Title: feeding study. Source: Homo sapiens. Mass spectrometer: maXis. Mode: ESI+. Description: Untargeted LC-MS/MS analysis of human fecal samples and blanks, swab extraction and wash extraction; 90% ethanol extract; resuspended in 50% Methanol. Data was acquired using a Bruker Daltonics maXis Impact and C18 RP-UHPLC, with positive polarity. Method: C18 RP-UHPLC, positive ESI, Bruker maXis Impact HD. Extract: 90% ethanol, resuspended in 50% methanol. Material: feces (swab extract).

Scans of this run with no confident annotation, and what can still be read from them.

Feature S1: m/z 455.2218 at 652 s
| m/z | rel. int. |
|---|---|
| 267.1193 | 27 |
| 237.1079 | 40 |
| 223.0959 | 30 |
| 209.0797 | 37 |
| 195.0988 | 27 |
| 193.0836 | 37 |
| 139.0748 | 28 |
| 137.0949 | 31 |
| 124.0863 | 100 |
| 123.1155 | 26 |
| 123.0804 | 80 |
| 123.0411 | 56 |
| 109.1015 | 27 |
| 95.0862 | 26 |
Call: Tentative composition C21H36NaO9+. This spectrum alone may not be enough to confirm it. Confidence 0.53.
Annotated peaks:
- m/z 267.1193 C12H20NaO5+
- m/z 237.1079 C11H18NaO4+
- m/z 195.0988 C9H16NaO3+
- m/z 193.0836 C9H14NaO3+
- m/z 139.0748 C8H11O2+
- m/z 123.0411 C5H8NaO2+
- m/z 109.1015 C8H13+
- m/z 95.0862 C7H11+

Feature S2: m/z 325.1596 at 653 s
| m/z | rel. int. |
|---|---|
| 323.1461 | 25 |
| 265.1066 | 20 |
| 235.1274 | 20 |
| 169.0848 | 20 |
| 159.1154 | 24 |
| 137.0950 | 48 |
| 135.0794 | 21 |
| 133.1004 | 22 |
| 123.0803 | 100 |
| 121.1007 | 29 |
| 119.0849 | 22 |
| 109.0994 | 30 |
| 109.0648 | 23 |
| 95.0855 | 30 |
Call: Unassigned.

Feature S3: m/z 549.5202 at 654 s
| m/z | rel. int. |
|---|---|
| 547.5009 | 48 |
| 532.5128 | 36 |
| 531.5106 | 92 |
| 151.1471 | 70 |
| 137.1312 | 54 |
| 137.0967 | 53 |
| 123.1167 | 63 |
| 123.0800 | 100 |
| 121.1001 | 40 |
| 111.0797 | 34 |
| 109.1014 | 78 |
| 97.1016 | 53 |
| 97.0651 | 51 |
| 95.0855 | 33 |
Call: Losses from the precursor: H2O to 531.5106. Ranked ion formulas (unconfirmed): C36H69O3+ 0.82. Assuming C36H69O3+: fragments: 531.5106 C36H67O2+, 151.1471 C11H19+, 137.1312 C10H17+, 137.0967 C9H13O+, 123.1167 C9H15+, 121.1001 C9H13+, 111.0797 C7H11O+, 109.1014 C8H13+, 97.1016 C7H13+, 97.0651 C6H9O+, 95.0855 C7H11+.

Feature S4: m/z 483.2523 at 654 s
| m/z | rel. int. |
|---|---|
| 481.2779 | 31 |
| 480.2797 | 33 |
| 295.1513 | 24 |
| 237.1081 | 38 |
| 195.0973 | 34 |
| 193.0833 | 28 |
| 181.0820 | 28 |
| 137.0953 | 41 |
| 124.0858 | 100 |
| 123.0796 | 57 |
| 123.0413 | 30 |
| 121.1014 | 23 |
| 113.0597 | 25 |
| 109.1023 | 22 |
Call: By mass alone: 121.1014 C9H13+, 109.1023 C8H13+.

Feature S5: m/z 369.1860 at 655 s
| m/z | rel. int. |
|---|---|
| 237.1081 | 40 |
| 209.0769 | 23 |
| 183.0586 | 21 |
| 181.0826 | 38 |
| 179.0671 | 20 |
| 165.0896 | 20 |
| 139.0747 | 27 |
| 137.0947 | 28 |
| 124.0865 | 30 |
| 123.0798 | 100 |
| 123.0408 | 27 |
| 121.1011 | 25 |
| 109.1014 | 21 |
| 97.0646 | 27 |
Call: By mass alone: 109.1014 C8H13+.

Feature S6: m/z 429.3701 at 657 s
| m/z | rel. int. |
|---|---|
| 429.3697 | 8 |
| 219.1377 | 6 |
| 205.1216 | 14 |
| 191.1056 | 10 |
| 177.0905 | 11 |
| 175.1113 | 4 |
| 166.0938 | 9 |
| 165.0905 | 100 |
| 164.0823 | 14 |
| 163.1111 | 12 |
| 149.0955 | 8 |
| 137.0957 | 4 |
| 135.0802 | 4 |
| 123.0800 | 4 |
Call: Ion C29H49O2+, likely [M+H]+ of C29H48O2; structure open. Class: Prenol lipids. Confidence 0.74.
Annotated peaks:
- m/z 429.3697 precursor
- m/z 219.1377 C14H19O2+
- m/z 205.1216 C13H17O2+
- m/z 191.1056 C12H15O2+
- m/z 177.0905 C11H13O2+
- m/z 175.1113 C12H15O+
- m/z 165.0905 C10H13O2+
- m/z 163.1111 C11H15O+
- m/z 149.0955 C10H13O+
- m/z 137.0957 C9H13O+
Candidates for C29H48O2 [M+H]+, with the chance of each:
- C=C(C)CCCC(C)CCCC(C)CCCC1(C)CCc2c(C)c(O)c(C)c(C)c2O1: 0.30
- C=C(C)C(CCC(C)CCCC(C)C)CCC1(C)CCc2c(C)c(O)c(C)c(C)c2O1: 0.03
- other: 0.67

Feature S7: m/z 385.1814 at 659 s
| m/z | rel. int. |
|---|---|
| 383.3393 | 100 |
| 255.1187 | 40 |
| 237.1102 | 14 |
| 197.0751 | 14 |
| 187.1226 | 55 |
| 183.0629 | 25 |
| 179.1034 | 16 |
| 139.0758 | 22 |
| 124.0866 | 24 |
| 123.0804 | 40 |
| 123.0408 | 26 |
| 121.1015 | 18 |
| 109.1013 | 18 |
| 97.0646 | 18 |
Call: By mass alone: 121.1015 C9H13+.

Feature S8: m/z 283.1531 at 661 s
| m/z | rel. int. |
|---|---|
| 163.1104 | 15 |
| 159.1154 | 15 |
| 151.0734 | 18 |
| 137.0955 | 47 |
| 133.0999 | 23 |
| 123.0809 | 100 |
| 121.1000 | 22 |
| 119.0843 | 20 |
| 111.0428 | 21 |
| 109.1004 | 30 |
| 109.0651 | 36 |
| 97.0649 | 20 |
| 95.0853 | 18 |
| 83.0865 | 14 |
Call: Likely artemisinin, CC1CCC2C(C)C(=O)OC3OC4(C)CCC1C32OO4 (C15H22O5, [M+H]+). Confidence 0.72.
Annotated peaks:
- m/z 163.1104 C11H15O+
- m/z 159.1154 C12H15+
- m/z 137.0955 C9H13O+
- m/z 133.0999 C10H13+
- m/z 121.1000 C9H13+
- m/z 119.0843 C9H11+
- m/z 111.0428 C6H7O2+
- m/z 109.1004 C8H13+
- m/z 109.0651 C7H9O+
- m/z 97.0649 C6H9O+
- m/z 95.0853 C7H11+
- m/z 83.0865 C6H11+
Candidates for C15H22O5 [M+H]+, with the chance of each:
- artemisinin, CC1CCC2C(C)C(=O)OC3OC4(C)CCC1C32OO4: 0.72
- CC1CCC2CC(=O)OC3(C)OC4(C)CCC1C23OO4: 0.05
- CC1CCC23OOC(C)(O2)C2OC3(C1)C(C)C(=O)C2C: 0.04
- CC1COC2OC3(C)CCC4C(C)C(=O)CC1C24OO3: 0.03
- other: 0.16
